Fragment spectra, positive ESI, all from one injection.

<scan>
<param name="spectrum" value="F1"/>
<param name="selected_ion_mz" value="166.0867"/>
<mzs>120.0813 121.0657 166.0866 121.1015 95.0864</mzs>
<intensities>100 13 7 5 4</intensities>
<ann>"C8H10N+ (loss of CH2O2)" "C8H9O+ (loss of CH3NO)" "C9H12NO2+ (precursor)" "" "C7H11+ (loss of C2HNO2)"</ann>
</scan>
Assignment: Tentatively Phenylalanine, NC(Cc1ccccc1)C(=O)O (C9H11NO2, [M+H]+). RT 17.8 min.
Possible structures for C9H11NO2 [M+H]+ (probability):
  Phenylalanine, NC(Cc1ccccc1)C(=O)O 0.52
  not listed 0.48

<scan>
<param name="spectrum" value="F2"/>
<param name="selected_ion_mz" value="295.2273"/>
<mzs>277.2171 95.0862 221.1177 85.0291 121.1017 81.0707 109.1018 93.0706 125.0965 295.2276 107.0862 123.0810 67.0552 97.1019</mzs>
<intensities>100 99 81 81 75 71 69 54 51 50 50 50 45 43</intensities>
<ann>"C18H29O2+ (loss of H2O)" "C7H11+" "" "C4H5O2+" "C9H13+ (loss of C9H18O3)" "C6H9+" "C8H13+ (loss of C10H18O3)" "C7H9+" "C8H13O+ (loss of C10H18O2)" "C18H31O3+ (precursor)" "C8H11+ (loss of C10H20O3)" "C8H11O+ (loss of C10H20O2)" "C5H7+" "C7H13+ (loss of C11H18O3)"</ann>
</scan>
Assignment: The ion is C18H31O3+. Likely class: Fatty Acyls. A better scan would help confirm this. RT 15.6 min.

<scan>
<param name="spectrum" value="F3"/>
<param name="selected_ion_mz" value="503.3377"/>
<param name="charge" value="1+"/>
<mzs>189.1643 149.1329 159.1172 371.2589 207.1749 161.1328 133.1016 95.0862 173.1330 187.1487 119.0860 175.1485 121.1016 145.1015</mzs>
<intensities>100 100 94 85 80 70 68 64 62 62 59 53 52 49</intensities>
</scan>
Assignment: By mass alone: 173.1330 C13H17+, 161.1328 C12H17+, 159.1172 C12H15+, 149.1329 C11H17+, 145.1015 C11H13+, 133.1016 C10H13+, 121.1016 C9H13+, 119.0860 C9H11+, 95.0862 C7H11+. No formula scored well. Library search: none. RT 12.6 min.

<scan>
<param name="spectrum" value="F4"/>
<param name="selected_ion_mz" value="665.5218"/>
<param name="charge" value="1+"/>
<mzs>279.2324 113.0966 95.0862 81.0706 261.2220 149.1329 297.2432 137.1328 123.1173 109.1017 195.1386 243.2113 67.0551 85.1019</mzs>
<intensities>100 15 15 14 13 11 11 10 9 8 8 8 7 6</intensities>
<ann>"C18H31O2+" "C7H13O+" "C7H11+" "C6H9+" "C18H29O+" "C11H17+" "C18H33O3+" "C10H17+" "C9H15+" "C8H13+" "C12H19O2+" "C18H27+" "C5H7+" "C6H13+"</ann>
</scan>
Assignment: Tentative composition C36H73O10+. RT 13.3 min.

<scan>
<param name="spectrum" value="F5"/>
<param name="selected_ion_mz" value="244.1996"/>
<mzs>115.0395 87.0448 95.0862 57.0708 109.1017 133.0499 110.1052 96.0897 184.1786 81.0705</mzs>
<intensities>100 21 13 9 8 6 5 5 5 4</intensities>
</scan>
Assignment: The ion is C14H27O3+. What was isolated is the M+1 isotope of that ion. RT 17.5 min.

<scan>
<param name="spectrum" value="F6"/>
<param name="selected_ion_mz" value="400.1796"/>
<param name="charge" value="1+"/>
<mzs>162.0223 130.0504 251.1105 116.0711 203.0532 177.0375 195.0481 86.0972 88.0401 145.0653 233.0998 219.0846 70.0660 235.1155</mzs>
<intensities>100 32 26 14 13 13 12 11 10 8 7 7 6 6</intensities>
<ann>"C5H8NO3S+" "C5H8NO3+" "C14H19O2S+ (loss of C5H11NO4)" "C5H10NO2+" "C12H11OS+ (loss of C7H19NO5)" "C10H9OS+" "C10H11O2S+" "C5H12N+" "C3H6NO2+" "C10H9O+" "C14H17OS+ (loss of C5H13NO5)" "C13H15OS+ (loss of C6H15NO5)" "C4H8N+" "C14H19OS+ (loss of C5H11NO5)"</ann>
</scan>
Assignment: C19H30NO6S+; most likely C19H29NO6S as [M+H]+. No structure assigned. Likely class: Carboxylic acids and derivatives. RT 12.9 min.

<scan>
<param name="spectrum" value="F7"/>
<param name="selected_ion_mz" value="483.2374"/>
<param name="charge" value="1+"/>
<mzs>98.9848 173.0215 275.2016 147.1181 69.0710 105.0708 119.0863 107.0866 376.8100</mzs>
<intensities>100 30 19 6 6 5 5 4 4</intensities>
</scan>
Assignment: By mass alone: 147.1181 C11H15+, 105.0708 C8H9+, 69.0710 C5H9+. Tentative formulas, best first: C21H40O10P+, score 0.19. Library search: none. RT 17.9 min.

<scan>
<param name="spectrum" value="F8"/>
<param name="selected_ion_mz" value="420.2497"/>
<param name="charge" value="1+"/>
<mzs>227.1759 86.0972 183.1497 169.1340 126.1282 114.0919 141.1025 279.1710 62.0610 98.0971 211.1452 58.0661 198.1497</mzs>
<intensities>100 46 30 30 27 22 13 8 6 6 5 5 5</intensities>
<ann>"C12H23N2O2+ (loss of C10H11NO3)" "C5H12N+" "C10H19N2O+" "C9H17N2O+" "C8H16N+" "C6H12NO+" "C7H13N2O+" "C15H23N2O3+ (loss of C7H11NO2)" "C2H8NO+" "C6H12N+" "C11H19N2O2+" "C3H8N+" "C11H20NO2+"</ann>
</scan>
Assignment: C22H34N3O5+; most likely C22H33N3O5 as [M+H]+. No structure assigned. RT 11.8 min.
Possible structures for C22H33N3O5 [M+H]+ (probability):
  CCCCC(NC=O)C(=O)NC(CC(C)C)C(=O)NC(Cc1ccccc1)C(=O)O 0.38
  CC(=O)N(C(=O)C(N)CC(C)C)C(C(=O)NC(Cc1ccccc1)C(=O)O)C(C)C 0.06
  CCCCC(NC=O)C(=O)NC(CC(C)C)C(=O)N(c1ccccc1)C(C)C(=O)O 0.05
  not listed 0.51

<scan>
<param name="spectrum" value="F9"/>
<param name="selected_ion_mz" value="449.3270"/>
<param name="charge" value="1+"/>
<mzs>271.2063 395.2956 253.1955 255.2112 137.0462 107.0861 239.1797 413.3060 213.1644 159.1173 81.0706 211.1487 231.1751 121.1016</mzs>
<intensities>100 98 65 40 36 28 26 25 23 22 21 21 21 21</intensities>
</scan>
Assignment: Neutral losses: 2 H2O to 413.3060, 3 H2O to 395.2956. By mass alone: 159.1173 C12H15+, 121.1016 C9H13+, 107.0861 C8H11+, 81.0706 C6H9+. No formula scored well. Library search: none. RT 12.1 min.

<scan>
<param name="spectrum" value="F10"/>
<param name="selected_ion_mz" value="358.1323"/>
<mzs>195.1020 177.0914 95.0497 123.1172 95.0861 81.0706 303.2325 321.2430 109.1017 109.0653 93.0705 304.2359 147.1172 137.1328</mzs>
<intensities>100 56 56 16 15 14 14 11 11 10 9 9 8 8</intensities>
<ann>"C11H15O3+ (loss of C5H9NO3S)" "C11H13O2+ (loss of C5H11NO4S)" "C6H7O+" "C9H15+" "C7H11+" "C6H9+" "" "" "C8H13+" "C7H9O+" "C7H9+" "" "C11H15+" "C10H17+"</ann>
</scan>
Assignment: Tentative composition C16H24NO6S+. RT 12.5 min.

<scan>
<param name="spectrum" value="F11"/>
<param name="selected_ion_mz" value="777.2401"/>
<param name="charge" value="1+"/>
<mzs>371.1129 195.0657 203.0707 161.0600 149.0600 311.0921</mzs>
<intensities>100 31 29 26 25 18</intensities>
<ann>"C20H19O7+" "C10H11O4+" "C12H11O3+" "C10H9O2+" "C9H9O2+" "C18H15O5+"</ann>
</scan>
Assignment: Tentative composition C40H41O16+. RT 12.0 min.

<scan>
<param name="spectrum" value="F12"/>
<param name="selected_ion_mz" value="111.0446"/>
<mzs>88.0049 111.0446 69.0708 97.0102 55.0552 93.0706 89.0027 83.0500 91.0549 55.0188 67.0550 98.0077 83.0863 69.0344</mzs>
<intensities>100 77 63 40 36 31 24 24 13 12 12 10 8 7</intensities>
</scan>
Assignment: C6H7O2+; most likely C6H6O2 as [M+H]+. No structure assigned. Much of the strong signal is not assigned to this ion. RT 15.7 min.

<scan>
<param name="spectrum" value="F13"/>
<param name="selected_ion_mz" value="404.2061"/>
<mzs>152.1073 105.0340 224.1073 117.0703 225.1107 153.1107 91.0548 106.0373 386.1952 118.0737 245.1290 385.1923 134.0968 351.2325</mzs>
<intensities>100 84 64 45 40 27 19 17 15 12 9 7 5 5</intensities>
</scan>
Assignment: By mass alone: 134.0968 C9H12N+, 117.0703 C9H9+, 91.0548 C7H7+. Commonly read as 91.0548 (benzyl or tropylium), though other structures fit. No formula scored well. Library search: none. RT 14.2 min.

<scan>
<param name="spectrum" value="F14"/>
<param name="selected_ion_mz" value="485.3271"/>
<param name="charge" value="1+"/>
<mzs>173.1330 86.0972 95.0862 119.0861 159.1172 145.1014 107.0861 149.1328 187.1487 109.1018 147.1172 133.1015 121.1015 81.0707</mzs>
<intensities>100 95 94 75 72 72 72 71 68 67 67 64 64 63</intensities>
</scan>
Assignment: By mass alone: 173.1330 C13H17+, 159.1172 C12H15+, 149.1328 C11H17+, 147.1172 C11H15+, 145.1014 C11H13+, 133.1015 C10H13+, 121.1015 C9H13+, 119.0861 C9H11+, 109.1018 C8H13+, 107.0861 C8H11+, 95.0862 C7H11+, 86.0972 C5H12N+, 81.0707 C6H9+. Commonly read as 86.0972 (leucine or isoleucine immonium), though other structures fit. No formula scored well. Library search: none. RT 13.4 min.

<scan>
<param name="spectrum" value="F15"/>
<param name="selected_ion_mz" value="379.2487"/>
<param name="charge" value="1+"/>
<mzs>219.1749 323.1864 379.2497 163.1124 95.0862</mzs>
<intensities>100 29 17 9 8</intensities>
<ann>"C15H23O+ (loss of C7H12O4)" "C18H27O5+ (loss of C4H8)" "C22H35O5+ (precursor)" "C11H15O+" "C7H11+"</ann>
</scan>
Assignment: Tentative composition C22H35O5+. RT 16.3 min.
Possible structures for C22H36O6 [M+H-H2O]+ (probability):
  CC(C)(C)c1cc(CCC(=O)OCC(CO)(CO)CO)cc(C(C)(C)C)c1O 0.30
  not listed 0.70

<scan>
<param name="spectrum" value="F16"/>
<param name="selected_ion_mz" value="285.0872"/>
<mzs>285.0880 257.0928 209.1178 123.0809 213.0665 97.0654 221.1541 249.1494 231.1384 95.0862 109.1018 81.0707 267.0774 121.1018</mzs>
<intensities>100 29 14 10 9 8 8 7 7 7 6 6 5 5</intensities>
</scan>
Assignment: Tentative composition C15H13N2O4+. RT 12.3 min.

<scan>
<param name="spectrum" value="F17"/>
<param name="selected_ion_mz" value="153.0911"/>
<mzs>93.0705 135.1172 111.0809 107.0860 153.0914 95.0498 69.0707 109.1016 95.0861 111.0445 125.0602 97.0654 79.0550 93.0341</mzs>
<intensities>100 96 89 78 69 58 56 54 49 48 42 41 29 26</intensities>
<ann>"C7H9+ (loss of C2H4O2)" "" "C7H11O+ (loss of C2H2O)" "C8H11+ (loss of CH2O2)" "C9H13O2+ (precursor)" "C6H7O+ (loss of C3H6O)" "C5H9+ (loss of C4H4O2)" "C8H13+ (loss of CO2)" "C7H11+ (loss of C2H2O2)" "C6H7O2+ (loss of C3H6)" "C7H9O2+ (loss of C2H4)" "C6H9O+ (loss of C3H4O)" "C6H7+ (loss of C3H6O2)" "C6H5O+ (loss of C3H8O)"</ann>
</scan>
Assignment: C9H13O2+; most likely C9H12O2 as [M+H]+. No structure assigned. RT 13.9 min.

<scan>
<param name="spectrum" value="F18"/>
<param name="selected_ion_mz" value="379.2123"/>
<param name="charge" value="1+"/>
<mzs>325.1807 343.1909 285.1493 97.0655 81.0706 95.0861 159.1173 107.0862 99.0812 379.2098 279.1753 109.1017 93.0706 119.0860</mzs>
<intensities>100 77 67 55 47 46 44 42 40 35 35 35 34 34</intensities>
<ann>"C21H25O3+ (loss of 3 H2O)" "C21H27O4+ (loss of 2 H2O)" "C18H21O3+ (loss of C3H10O3)" "C6H9O+" "C6H9+" "C7H11+" "C12H15+" "C8H11+" "C6H11O+" "C21H31O6+ (precursor)" "C20H23O+ (loss of CH8O5)" "C8H13+" "C7H9+" "C9H11+"</ann>
</scan>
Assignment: C21H31O6+; most likely C21H30O6 as [M+H]+. No structure assigned. RT 15.2 min.

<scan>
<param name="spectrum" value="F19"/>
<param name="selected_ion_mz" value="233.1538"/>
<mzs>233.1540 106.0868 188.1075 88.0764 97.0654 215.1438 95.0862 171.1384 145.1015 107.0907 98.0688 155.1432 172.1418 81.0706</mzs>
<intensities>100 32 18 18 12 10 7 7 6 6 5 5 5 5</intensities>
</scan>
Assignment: The ion is C15H21O2+. RT 12.3 min.

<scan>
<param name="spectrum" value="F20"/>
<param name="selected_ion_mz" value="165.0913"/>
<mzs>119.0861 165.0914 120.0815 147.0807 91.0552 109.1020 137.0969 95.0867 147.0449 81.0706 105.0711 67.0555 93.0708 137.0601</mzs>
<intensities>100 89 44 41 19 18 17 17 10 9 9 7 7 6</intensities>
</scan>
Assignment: Neutral losses: H2O to 147.0807, CO to 137.0969, CH2O2 to 119.0861. By mass alone: 137.0969 C9H13O+, 120.0815 C8H10N+, 119.0861 C9H11+, 109.1020 C8H13+, 105.0711 C8H9+, 95.0867 C7H11+, 93.0708 C7H9+, 91.0552 C7H7+, 81.0706 C6H9+. Commonly read as 120.0815 (phenylalanine immonium), 91.0552 (benzyl or tropylium), though other structures fit. No formula scored well. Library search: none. RT 16.9 min.

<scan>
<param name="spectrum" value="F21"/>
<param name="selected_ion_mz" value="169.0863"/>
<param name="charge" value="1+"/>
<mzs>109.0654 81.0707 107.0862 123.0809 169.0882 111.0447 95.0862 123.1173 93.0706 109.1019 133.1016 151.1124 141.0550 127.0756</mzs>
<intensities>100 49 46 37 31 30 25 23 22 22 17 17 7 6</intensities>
<ann>"C7H9O+ (loss of C2H4O2)" "C6H9+ (loss of C3H4O3)" "C8H11+ (loss of CH2O3)" "C8H11O+ (loss of CH2O2)" "C9H13O3+ (precursor)" "C6H7O2+ (loss of C3H6O)" "C7H11+ (loss of C2H2O3)" "" "C7H9+ (loss of C2H4O3)" "" "" "" "C7H9O3+ (loss of C2H4)" "C7H11O2+ (loss of C2H2O)"</ann>
</scan>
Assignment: C9H13O3+; most likely C9H12O3 as [M+H]+. No structure assigned. RT 17.9 min.

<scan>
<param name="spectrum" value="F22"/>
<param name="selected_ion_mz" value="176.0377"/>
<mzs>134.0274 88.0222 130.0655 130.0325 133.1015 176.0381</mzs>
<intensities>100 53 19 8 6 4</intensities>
<ann>"C4H8NO2S+ (loss of C2H2O)" "C3H6NS+ (loss of C3H4O3)" "" "C5H8NOS+ (loss of CH2O2)" "" "C6H10NO3S+ (precursor)"</ann>
</scan>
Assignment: [M+H]+ of C6H9NO3S, probably CC(=O)N1CSCC1C(=O)O. Likely class: Carboxylic acids and derivatives. RT 12.5 min.
Possible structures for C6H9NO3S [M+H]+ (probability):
  CC(=O)N1CSCC1C(=O)O 0.76
  not listed 0.24

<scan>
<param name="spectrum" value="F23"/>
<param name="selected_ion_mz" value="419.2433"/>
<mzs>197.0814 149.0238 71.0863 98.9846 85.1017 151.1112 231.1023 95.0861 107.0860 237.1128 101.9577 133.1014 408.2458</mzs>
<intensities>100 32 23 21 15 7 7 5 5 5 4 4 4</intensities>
<ann>"C10H13O4+" "C8H5O3+" "C5H11+" "" "C6H13+" "" "C14H15O3+ (loss of C10H20O3)" "C7H11+" "C8H11+" "C13H17O4+ (loss of C11H18O2)" "" "C10H13+" ""</ann>
</scan>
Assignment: Tentative composition C24H35O6+. RT 17.2 min.

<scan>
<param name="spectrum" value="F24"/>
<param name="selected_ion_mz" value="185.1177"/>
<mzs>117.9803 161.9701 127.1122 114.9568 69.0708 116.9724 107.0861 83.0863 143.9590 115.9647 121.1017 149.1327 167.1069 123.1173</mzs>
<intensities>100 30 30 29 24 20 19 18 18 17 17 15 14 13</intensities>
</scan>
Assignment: C10H17O3+; most likely C10H16O3 as [M+H]+. No structure assigned. Much of the strong signal is not assigned to this ion. RT 15.7 min.

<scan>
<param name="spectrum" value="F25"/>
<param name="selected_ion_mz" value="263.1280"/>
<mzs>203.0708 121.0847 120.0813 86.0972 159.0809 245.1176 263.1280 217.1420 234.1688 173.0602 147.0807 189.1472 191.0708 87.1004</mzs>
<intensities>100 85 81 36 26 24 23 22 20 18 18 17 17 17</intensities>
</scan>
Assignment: Neutral losses: H2O to 245.1176. By mass alone: 120.0813 C8H10N+, 86.0972 C5H12N+. Commonly read as 120.0813 (phenylalanine immonium), 86.0972 (leucine or isoleucine immonium), though other structures fit. No formula scored well. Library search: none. RT 11.8 min.

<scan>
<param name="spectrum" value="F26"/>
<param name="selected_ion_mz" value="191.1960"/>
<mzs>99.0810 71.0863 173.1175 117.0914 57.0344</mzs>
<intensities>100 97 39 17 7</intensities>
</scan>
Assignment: No formula scored well. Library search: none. RT 11.6 min.

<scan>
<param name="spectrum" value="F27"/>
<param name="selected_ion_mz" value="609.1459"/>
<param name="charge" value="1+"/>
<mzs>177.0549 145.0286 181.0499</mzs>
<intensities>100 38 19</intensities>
<ann>"C10H9O3+" "C9H5O2+" "C9H9O4+"</ann>
</scan>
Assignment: Tentative composition C27H29O16+. RT 12.0 min.

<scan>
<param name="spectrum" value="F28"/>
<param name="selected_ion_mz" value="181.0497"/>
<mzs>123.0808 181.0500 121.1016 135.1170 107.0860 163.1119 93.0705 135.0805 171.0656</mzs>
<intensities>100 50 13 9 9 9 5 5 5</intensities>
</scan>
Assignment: The ion is C9H9O4+. Much of the strong signal is not assigned to this ion. RT 12.1 min.

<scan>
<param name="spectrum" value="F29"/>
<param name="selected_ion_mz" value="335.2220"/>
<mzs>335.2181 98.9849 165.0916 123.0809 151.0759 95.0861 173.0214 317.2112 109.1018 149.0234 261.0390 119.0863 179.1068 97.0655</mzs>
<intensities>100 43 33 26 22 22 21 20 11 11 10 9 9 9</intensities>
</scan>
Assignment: By mass alone: 119.0863 C9H11+, 109.1018 C8H13+, 97.0655 C6H9O+, 95.0861 C7H11+. No formula scored well. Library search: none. RT 16.2 min.

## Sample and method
Sample origin: Mus musculus
Mass spectrometer: Q-Exactive
Study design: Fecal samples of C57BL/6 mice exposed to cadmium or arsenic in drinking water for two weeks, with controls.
This injection: medium: drinking water; strain: C57BL/6; material: feces; time: 2 weeks exposure; method: nanoLC Q-Exactive positive DDA
Data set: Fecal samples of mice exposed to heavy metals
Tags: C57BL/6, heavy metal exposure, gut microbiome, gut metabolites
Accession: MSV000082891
